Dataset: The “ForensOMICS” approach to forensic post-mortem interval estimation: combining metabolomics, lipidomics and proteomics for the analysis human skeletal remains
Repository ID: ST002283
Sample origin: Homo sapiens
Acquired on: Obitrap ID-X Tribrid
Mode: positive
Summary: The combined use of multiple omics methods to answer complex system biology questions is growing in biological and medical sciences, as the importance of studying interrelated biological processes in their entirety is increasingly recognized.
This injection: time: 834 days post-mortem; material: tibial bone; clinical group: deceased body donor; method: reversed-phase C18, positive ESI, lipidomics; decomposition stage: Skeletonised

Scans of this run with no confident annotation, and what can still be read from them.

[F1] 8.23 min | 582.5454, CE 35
vs >70%: 282.2791 [C18H36NO+]
s 30-70%: 264.2685 [C18H34N+], 537.5363
m 10-30%: 89.0595, 133.0857, 252.2686 [C17H34N+], 281.2949, 299.3058, 546.5211, 564.5347 [C36H70NO3+ (loss of H2O)]
w <10%: 87.0439 [C4H7O2+], 257.2472 [C16H33O2+], 283.2632 [C18H35O2+], 534.5245 [C35H68NO2+ (loss of CH4O2)]
What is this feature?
Tentative composition C36H72NO4+. Confidence 0.50.

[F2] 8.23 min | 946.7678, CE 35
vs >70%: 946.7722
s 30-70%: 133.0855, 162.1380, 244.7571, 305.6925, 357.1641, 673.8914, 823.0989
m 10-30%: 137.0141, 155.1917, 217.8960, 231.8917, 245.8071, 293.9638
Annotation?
Tentative composition C57H104NO9+. A better scan would help confirm this. Much of the strong signal is not assigned to this ion. The spectrum may be mixed.

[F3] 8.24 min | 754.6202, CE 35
vs >70%: 529.4985 [C36H65O2+]
s 30-70%: 553.4976, 595.5089, 669.5450 [C43H73O5+ (loss of CH11NO3)]
m 10-30%: 151.0750 [C9H11O2+], 571.5079, 613.5186, 651.5349 [C43H71O4+]
w <10%: 89.0595, 99.0438 [C5H7O2+], 133.0859, 155.0701 [C8H11O3+], 165.0908 [C10H13O2+], 637.5173 [C42H69O4+]
What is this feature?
Tentative composition C44H84NO8+.

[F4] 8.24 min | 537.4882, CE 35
vs >70%: 282.2791
s 30-70%: 237.2211 [C16H29O+], 265.2524 [C18H33O+]
m 10-30%: 71.0854 [C5H11+], 81.0697 [C6H9+], 89.0596, 95.0854 [C7H11+], 97.1010 [C7H13+], 121.1010 [C9H13+], 135.1168 [C10H15+], 247.2421 [C18H31+], 281.2950, 299.3060, 501.4666 [C34H61O2+ (loss of 2 H2O)]
What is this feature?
The ion is C34H65O4+. Class: Fatty Acyls. Confidence 0.93.

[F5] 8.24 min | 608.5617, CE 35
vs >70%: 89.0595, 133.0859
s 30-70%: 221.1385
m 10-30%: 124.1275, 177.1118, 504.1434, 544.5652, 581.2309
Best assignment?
Tentative composition C38H74NO4+. A better scan would help confirm this. Confidence 0.85.

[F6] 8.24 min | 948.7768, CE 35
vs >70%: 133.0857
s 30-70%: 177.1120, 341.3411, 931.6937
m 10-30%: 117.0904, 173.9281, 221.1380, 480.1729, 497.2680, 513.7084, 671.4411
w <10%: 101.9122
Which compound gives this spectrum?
Tentative composition C57H104NO9+. The spectrum may be mixed.

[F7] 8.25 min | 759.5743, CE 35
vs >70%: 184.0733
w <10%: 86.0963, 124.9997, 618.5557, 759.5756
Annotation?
Tentative composition C42H81NO8P+. The spectrum may be mixed.

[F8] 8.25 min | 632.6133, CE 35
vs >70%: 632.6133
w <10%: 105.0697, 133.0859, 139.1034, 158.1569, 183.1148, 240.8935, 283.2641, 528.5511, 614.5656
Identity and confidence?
Ranked ion formulas (unconfirmed): C45H78N+, score 0.69. Under C45H78N+: fragment formulas: 528.5511 C37H70N+, 105.0697 C8H9+.

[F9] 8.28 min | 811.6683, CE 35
vs >70%: 184.0733 [C5H15NO4P+]
w <10%: 124.9997 [C2H6O4P+], 811.6691 [C47H92N2O6P+ (precursor)]
What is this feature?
C47H92N2O6P+; most likely C47H91N2O6P as [M+H]+. No structure assigned. Class: Sphingolipids. Confidence 0.89.

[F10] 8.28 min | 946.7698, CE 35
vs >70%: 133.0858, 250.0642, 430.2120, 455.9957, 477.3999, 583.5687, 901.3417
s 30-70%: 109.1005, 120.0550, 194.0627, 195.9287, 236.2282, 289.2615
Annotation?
Tentative composition C57H104NO9+. A better scan would help confirm this. The spectrum may be mixed.

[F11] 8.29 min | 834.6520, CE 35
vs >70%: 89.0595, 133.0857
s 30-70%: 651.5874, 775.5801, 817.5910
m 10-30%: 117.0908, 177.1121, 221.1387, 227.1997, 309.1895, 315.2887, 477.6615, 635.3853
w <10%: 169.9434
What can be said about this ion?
The ion is C47H91N2NaO6P+. What was isolated is the M+1 isotope of that ion. The spectrum may be mixed.

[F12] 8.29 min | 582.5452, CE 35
vs >70%: 282.2790 [C18H36NO+]
s 30-70%: 89.0595, 537.5349
m 10-30%: 133.0858, 264.2684 [C18H34N+], 281.2950, 283.2628 [C18H35O2+], 299.3055
w <10%: 87.0439 [C4H7O2+], 97.1008 [C7H13+], 172.0485, 177.1114, 361.7491, 416.9645
Best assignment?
Tentative composition C36H72NO4+. Confidence 0.50.

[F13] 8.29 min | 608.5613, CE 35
vs >70%: 89.0595
s 30-70%: 133.0858, 157.1677, 177.1122, 253.8994, 304.2994 [C21H38N+]
m 10-30%: 104.8659, 142.8853, 263.2370 [C18H31O+], 268.0059, 462.2590
What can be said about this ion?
Tentative composition C38H74NO4+. Confidence 0.71.

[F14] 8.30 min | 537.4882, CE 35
vs >70%: 282.2790
s 30-70%: 237.2211 [C16H29O+]
m 10-30%: 71.0853 [C5H11+], 81.0697 [C6H9+], 83.0853 [C6H11+], 95.0853 [C7H11+], 121.1012 [C9H13+], 135.1166 [C10H15+], 149.1326 [C11H17+], 219.2107 [C16H27+], 247.2420 [C18H31+], 265.2525 [C18H33O+], 281.2951, 299.3057
Best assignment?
The ion is C34H65O4+. Class: Fatty Acyls. Confidence 0.93.

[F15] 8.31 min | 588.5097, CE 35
vs >70%: 588.5079 [C36H66N3O3+ (precursor)]
w <10%: 89.0593, 95.0850 [C7H11+], 226.2054, 528.4763 [C35H62NO2+ (loss of CH4N2O)], 530.3327, 570.4964 [C36H64N3O2+ (loss of H2O)], 571.6028
What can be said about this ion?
Tentative composition C36H66N3O3+. Confidence 0.68.
Ranked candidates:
0.11 CC1NC(CCCCCCCCCCC2=CC(CCCCCCC3CCC(O)C(C)N3)C3CCC(=O)N3C2)CCC1O as [M+H]+ (in silico)
0.07 CCC1(C)CC(N2C(=O)N(C3CC(C)(C)CC(C)(CC)C3)C(O)N(C3CC(C)(C)CC(C)(CC)C3)C2=O)CC(C)(C)C1 as [M+H]+
0.06 CCCCCCCCCCCCCC=CC(O)C(CO)NC(=O)NCCCCCCCCCCCC[n+]1ccccc1 as [M]+
0.76 none of these

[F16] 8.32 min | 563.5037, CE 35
vs >70%: 89.0595
s 30-70%: 133.0858
m 10-30%: 73.0283 [C3H5O2+], 83.0853 [C6H11+], 85.1010 [C6H13+], 87.0439 [C4H7O2+], 95.0855 [C7H11+], 97.1010 [C7H13+], 177.1120, 221.1380, 245.2262 [C18H29+], 263.2368 [C18H31O+]
w <10%: 149.1322 [C11H17+], 199.1253
Annotation?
Tentative composition C36H67O4+. Confidence 0.82. The spectrum may be mixed.

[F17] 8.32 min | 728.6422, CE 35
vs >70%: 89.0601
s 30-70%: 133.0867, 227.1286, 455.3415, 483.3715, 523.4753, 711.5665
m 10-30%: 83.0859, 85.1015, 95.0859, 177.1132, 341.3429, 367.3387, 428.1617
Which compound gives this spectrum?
Fragments with one fitting formula: 95.0859 C7H11+, 89.0601 C4H9O2+, 85.1015 C6H13+, 83.0859 C6H11+. Often a marker: 89.0601 (polyethylene glycol unit); isomers are possible.

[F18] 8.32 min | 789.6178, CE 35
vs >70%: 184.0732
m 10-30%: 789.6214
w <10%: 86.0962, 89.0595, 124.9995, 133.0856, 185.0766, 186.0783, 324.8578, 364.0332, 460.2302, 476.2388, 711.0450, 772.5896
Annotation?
Probably PC 36:1, C44H86NO8P, as [M+H]+. What was isolated is the M+1 isotope of that ion. Confidence 0.79.

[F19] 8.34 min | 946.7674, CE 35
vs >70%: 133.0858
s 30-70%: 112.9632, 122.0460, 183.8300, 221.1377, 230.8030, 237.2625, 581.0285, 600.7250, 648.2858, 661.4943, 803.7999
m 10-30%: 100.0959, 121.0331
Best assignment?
Tentative composition C57H104NO9+. A better scan would help confirm this.

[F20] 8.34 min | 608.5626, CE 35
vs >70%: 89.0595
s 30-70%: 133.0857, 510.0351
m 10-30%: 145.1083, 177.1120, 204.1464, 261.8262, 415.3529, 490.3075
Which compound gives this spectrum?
The ion is C38H74NO4+. A better scan would help confirm this. Confidence 0.94.

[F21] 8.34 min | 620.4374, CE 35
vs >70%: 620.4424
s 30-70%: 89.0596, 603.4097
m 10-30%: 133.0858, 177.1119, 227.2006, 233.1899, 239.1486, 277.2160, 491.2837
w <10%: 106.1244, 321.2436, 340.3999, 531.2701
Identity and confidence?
Precursor loses NH3 to 603.4097. Fragments with one fitting formula: 89.0596 C4H9O2+. Often a marker: 89.0596 (polyethylene glycol unit); isomers are possible. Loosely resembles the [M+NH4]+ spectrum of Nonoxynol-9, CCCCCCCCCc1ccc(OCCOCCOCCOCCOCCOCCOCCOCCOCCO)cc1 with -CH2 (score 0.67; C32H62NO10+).

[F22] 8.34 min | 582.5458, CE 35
vs >70%: 282.2789 [C18H36NO+]
s 30-70%: 89.0595, 537.5345
m 10-30%: 133.0857, 281.2951, 283.2630 [C18H35O2+], 299.3052
w <10%: 109.1008 [C8H13+], 165.0904 [C10H13O2+], 177.1119, 294.8798, 295.9301, 375.9781, 467.0224
What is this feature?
Tentative composition C36H72NO4+. Confidence 0.50. The spectrum may be mixed.

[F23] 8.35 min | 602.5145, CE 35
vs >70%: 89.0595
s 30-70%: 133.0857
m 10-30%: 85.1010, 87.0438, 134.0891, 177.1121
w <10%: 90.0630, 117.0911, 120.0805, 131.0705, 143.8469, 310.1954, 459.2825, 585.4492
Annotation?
Fragments with one fitting formula: 131.0705 C6H11O3+, 120.0805 C8H10N+, 117.0911 C6H13O2+, 89.0595 C4H9O2+, 87.0438 C4H7O2+, 85.1010 C6H13+. Often a marker: 89.0595 (polyethylene glycol unit); isomers are possible. The spectrum may be mixed.

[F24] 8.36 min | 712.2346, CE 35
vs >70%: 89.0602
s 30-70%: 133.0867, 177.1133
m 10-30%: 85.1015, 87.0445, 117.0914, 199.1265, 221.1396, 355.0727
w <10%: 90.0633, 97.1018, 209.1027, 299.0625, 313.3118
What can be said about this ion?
Fragments with one fitting formula: 117.0914 C6H13O2+, 89.0602 C4H9O2+, 87.0445 C4H7O2+, 85.1015 C6H13+. Often a marker: 89.0602 (polyethylene glycol unit); isomers are possible. The spectrum may be mixed.

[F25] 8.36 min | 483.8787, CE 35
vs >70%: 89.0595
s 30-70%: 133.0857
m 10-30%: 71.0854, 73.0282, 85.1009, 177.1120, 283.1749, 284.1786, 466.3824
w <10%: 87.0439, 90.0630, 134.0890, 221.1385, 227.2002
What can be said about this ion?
Fragments with one fitting formula: 89.0595 C4H9O2+, 87.0439 C4H7O2+, 85.1009 C6H13+, 73.0282 C3H5O2+, 71.0854 C5H11+. Often a marker: 89.0595 (polyethylene glycol unit); isomers are possible. The spectrum may be mixed.

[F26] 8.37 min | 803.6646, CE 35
vs >70%: 184.0731 [C5H15NO4P+]
w <10%: 95.1238, 165.9888, 212.8671, 227.0699 [C14H11O3+], 347.3189, 364.1509 [C15H27NO7P+]
Which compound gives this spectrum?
C45H92N2O7P+; most likely C45H91N2O7P as [M+H]+. No structure assigned. Confidence 0.80.

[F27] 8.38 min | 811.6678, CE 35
vs >70%: 184.0733 [C5H15NO4P+]
w <10%: 124.9997 [C2H6O4P+], 811.6711 [C47H92N2O6P+ (precursor)]
What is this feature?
C47H92N2O6P+; most likely C47H91N2O6P as [M+H]+. No structure assigned. Class: Sphingolipids. Confidence 0.89.

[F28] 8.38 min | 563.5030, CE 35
vs >70%: 89.0595
s 30-70%: 133.0857, 177.1118
m 10-30%: 73.0283 [C3H5O2+], 81.0696 [C6H9+], 83.0855 [C6H11+], 85.1012 [C6H13+], 87.0439 [C4H7O2+], 95.0854 [C7H11+], 97.1009 [C7H13+], 111.1166 [C8H15+], 221.1378, 245.2265 [C18H29+], 263.2365 [C18H31O+]
Best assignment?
Tentative composition C36H67O4+. Confidence 0.82. The spectrum may be mixed.

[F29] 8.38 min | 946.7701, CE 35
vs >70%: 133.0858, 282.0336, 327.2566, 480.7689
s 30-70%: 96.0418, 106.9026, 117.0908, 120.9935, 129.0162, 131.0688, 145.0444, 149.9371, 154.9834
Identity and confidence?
Tentative composition C57H104NO9+. A better scan would help confirm this.
